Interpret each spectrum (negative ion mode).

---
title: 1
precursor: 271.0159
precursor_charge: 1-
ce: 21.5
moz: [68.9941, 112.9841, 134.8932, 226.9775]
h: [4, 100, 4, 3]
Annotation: Reads as inorganic or metal-containing ion. Confidence 0.80. Retention 2033 s.

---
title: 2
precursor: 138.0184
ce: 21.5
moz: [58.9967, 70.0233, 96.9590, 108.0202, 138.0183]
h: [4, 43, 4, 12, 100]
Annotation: Reads as inorganic or metal-containing ion. A better scan would help confirm this. Confidence 0.78. Retention 2033 s.

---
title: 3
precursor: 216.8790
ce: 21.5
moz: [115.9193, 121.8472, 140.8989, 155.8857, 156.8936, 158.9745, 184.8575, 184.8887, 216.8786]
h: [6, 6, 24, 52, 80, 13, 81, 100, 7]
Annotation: Reads as inorganic or metal-containing ion. Confidence 0.80. Retention 2033 s.

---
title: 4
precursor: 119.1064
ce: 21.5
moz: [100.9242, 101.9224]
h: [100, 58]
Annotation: Reads as inorganic or metal-containing ion. A better scan would help confirm this. Confidence 0.78. The spectrum may be mixed. Retention 2032 s.

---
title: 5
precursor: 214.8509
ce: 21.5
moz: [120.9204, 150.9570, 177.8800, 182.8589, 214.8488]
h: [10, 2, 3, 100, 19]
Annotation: Reads as inorganic or metal-containing ion. A better scan would help confirm this. Confidence 0.78. The spectrum may be mixed. Retention 2032 s.

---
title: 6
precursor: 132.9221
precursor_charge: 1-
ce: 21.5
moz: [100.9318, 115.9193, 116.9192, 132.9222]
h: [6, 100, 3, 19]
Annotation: Reads as inorganic or metal-containing ion. A better scan would help confirm this. Confidence 0.78. Retention 2032 s.

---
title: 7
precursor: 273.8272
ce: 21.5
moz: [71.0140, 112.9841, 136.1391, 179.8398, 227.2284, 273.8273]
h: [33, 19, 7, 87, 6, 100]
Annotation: Reads as inorganic or metal-containing ion. A better scan would help confirm this. Confidence 0.78. Retention 2034 s.

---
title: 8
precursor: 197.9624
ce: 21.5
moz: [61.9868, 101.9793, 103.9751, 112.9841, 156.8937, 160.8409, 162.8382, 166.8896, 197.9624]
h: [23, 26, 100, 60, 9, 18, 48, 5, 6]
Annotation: Reads as inorganic or metal-containing ion. Confidence 0.80. Retention 2033 s.

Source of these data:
Source: Solanum lycopersicum
Mass spectrometer: Thermo Q Exactive Plus Orbitrap
Material: roots
Extract: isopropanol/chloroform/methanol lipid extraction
Strain: Moneymaker
Method: C30 reversed phase, negative mode
Treatment: hypoxia (48 h waterlogging)
Run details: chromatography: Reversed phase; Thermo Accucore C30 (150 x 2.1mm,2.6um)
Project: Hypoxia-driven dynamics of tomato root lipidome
